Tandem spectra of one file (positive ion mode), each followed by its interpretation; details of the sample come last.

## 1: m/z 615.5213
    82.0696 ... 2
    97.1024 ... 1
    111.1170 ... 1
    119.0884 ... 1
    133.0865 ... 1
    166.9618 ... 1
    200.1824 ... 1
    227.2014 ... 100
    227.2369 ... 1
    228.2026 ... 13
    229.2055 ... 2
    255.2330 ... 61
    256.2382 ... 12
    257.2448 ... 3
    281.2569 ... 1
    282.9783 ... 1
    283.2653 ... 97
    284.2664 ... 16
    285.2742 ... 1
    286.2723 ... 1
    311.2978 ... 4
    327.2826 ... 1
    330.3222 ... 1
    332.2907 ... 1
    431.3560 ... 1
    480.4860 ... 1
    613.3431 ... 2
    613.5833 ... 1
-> Tentative composition C36H71O7+. (p = 0.60). Elutes at 9.1 min.
Possible structures for C36H70O7 [M+H]+ (probability): CCCCCCCCCCCCCCCC(=O)OCCOCCOCCOCCOC(=O)CCCCCCCCCCC 43%; other 57%
Annotated peaks: m/z 283.2653 C18H35O2+; m/z 255.2330 C16H31O2+; m/z 227.2014 C14H27O2+

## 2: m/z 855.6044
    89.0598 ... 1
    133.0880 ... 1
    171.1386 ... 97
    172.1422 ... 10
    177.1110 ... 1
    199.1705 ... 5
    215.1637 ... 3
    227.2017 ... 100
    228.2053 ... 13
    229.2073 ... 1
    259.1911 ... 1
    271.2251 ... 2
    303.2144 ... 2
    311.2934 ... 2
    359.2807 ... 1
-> [M+H]+ of C44H86O15; a weak lead is CCCCCCCCCCCC(=O)OCCOCCOCCOCCOCCOCCOCCOCCOCCOCCOCCOCCOC(=O)CCCCCCC or something close to it. (p = 0.52). Elutes at 6.3 min.
Possible structures for C44H86O15 [M+H]+ (probability): CCCCCCCCCCCC(=O)OCCOCCOCCOCCOCCOCCOCCOCCOCCOCCOCCOCCOC(=O)CCCCCCC 42%; CCCCCCCCCCCC(=O)OCCOCCOCCOCCOCCOCCOCCOCCOCCOCCOCCOCCOC(=O)C(CC)CCCC 5%; other 53%
Annotated peaks: m/z 227.2017 C14H27O2+; m/z 199.1705 C12H23O2+; m/z 171.1386 C10H19O2+

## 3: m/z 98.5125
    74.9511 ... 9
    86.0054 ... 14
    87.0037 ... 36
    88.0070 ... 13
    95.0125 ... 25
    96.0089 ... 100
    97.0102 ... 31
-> Not annotated. Elutes at 12.8 min.

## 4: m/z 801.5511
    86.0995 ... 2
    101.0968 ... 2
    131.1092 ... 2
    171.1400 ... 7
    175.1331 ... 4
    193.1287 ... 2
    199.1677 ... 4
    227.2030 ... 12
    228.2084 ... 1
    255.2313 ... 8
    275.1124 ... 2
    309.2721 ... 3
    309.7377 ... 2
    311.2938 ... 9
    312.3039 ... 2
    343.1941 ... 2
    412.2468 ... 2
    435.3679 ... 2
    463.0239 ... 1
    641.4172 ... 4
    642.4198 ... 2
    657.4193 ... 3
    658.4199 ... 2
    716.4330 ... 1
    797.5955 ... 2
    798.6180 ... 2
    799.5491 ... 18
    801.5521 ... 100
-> Tentative composition C42H82KO11+. Another ion of the same compound would help confirm this. Elutes at 8.1 min.

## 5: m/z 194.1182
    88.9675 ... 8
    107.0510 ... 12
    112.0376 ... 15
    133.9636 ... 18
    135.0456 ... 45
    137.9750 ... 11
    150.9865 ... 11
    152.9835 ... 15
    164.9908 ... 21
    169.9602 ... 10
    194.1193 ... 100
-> Composition C11H16NO2+; not identified further. This scan alone may not settle the call. Elutes at 11.1 min.

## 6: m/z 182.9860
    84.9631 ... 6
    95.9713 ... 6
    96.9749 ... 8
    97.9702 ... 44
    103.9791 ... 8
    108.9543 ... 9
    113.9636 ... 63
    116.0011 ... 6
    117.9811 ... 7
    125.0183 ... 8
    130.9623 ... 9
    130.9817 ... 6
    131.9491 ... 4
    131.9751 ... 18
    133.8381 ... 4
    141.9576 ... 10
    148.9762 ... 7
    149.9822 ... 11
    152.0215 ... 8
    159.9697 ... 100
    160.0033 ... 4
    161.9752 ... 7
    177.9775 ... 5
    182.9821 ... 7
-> Reads as inorganic or metal-containing ion. (p = 0.80). Elutes at 13.0 min.

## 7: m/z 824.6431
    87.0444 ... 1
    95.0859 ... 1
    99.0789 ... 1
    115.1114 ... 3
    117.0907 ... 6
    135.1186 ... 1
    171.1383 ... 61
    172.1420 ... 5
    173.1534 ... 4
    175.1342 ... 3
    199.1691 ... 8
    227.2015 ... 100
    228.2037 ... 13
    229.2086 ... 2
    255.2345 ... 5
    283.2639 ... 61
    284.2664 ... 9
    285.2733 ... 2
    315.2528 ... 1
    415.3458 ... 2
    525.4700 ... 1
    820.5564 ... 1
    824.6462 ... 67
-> C44H90NO12+; most likely C44H86O12 as [M+NH4]+. No structure assigned. (p = 0.78). Elutes at 7.5 min.
Possible structures for C44H86O12 [M+NH4]+ (probability): CCCCCCCCCCCCCC(=O)OCCOCCOCCOCCOCCOCCOCCOCCOCCOC(=O)CCCCCCCCCCC (in silico) 19%; other 81%
Annotated peaks: m/z 824.6462 C44H90NO12+ (precursor); m/z 283.2639 C18H35O2+; m/z 227.2015 C14H27O2+; m/z 199.1691 C12H23O2+; m/z 173.1534 C10H21O2+; m/z 171.1383 C10H19O2+; m/z 117.0907 C6H13O2+

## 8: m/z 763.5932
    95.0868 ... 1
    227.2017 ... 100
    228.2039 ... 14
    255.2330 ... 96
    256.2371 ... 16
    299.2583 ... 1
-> Tentative composition C42H83O11+. Another ion of the same compound would help confirm this. (p = 0.88). Elutes at 8.1 min.
Annotated peaks: m/z 255.2330 C16H31O2+; m/z 227.2017 C14H27O2+

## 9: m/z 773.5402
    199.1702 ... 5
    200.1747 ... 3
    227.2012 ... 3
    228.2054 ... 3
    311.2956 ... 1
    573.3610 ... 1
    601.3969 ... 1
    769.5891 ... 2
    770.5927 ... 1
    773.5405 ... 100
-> Tentative composition C40H78NaO12+. Another ion of the same compound would help confirm this. (p = 0.60). Elutes at 7.0 min.
Annotated peaks: m/z 773.5405 C40H78NaO12+ (precursor); m/z 601.3969 C30H58NaO10+ loss of C10H20O2; m/z 573.3610 C28H54NaO10+; m/z 311.2956 C20H39O2+; m/z 227.2012 C14H27O2+; m/z 199.1702 C12H23O2+

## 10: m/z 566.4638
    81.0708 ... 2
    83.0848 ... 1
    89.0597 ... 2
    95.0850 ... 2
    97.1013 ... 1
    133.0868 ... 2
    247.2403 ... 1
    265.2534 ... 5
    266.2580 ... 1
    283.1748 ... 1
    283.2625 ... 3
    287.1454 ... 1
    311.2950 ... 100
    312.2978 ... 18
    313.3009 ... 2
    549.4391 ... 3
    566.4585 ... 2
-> [M+NH4]+ of C30H60O8; probably CCCCCCCCCCCCCCCCCC(=O)OCCOCCOCCOCCOCCOCCO or a near isomer. Class: Fatty Acyls. (p = 0.71). Elutes at 6.8 min.
Possible structures for C30H60O8 [M+NH4]+ (probability): CCCCCCCCCCCCCCCCCC(=O)OCCOCCOCCOCCOCCOCCO 71%; other 29%
Annotated peaks: m/z 566.4585 C30H64NO8+ (precursor); m/z 311.2950 C20H39O2+; m/z 265.2534 C18H33O+

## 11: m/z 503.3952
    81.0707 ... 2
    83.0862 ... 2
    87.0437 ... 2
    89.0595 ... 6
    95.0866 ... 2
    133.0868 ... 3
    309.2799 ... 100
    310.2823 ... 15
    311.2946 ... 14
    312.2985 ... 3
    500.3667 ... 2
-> C28H55O7+; most likely C28H54O7 as [M+H]+. No structure assigned. Class: Fatty Acyls. (p = 0.82). Elutes at 6.3 min.
Annotated peaks: m/z 311.2946 C20H39O2+ loss of C8H16O5; m/z 309.2799 C20H37O2+ loss of C8H18O5

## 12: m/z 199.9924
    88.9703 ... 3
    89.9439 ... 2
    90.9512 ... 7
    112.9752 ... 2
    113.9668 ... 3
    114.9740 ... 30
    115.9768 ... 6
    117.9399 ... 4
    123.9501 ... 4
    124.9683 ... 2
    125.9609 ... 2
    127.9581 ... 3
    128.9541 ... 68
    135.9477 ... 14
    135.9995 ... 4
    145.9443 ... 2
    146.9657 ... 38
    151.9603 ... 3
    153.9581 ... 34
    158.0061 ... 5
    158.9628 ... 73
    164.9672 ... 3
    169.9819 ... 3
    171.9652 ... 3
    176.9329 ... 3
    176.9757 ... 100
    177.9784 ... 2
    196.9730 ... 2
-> Reads as inorganic or metal-containing ion. (p = 0.80). Elutes at 13.0 min.

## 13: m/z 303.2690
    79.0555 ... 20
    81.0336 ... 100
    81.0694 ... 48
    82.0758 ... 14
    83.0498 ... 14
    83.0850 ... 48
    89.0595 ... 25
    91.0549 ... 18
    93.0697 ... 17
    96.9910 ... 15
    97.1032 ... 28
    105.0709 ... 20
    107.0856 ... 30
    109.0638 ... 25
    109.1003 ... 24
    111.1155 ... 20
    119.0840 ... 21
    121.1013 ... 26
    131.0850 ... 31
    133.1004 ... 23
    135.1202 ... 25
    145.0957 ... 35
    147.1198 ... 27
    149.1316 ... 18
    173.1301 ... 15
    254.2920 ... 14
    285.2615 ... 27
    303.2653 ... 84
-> Tentative formulas, best first: C21H35O+ (score 0.87, explains 40%). Assuming C21H35O+: peaks explained: 121.1013 C9H13+, 107.0856 C8H11+, 105.0709 C8H9+, 93.0697 C7H9+, 91.0549 C7H7+, 83.0850 C6H11+, 83.0498 C5H7O+, 81.0694 C6H9+, 81.0336 C5H5O+, 79.0555 C6H7+. Elutes at 6.0 min.

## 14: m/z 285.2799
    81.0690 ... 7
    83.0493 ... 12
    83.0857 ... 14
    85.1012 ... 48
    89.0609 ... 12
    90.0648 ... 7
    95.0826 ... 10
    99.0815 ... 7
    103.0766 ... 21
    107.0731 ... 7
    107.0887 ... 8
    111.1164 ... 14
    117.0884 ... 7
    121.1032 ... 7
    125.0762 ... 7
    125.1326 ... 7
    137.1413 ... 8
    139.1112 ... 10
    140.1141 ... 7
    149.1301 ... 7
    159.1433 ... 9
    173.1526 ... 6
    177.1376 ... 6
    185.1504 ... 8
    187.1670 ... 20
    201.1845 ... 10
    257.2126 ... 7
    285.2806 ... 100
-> Tentative composition C18H37O2+. Elutes at 7.3 min.

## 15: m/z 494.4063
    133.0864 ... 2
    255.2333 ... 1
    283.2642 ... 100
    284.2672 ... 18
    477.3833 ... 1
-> Composition C26H56NO7+; not identified further. Much of the strong signal is not assigned to this ion. Elutes at 6.1 min.

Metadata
Source: Homo sapiens
MS platform: maXis
Method: maXis QTOF LC-MS
Dataset: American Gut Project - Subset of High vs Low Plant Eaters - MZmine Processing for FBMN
Tags: Metabolomics, Feature Based Molecular Networking
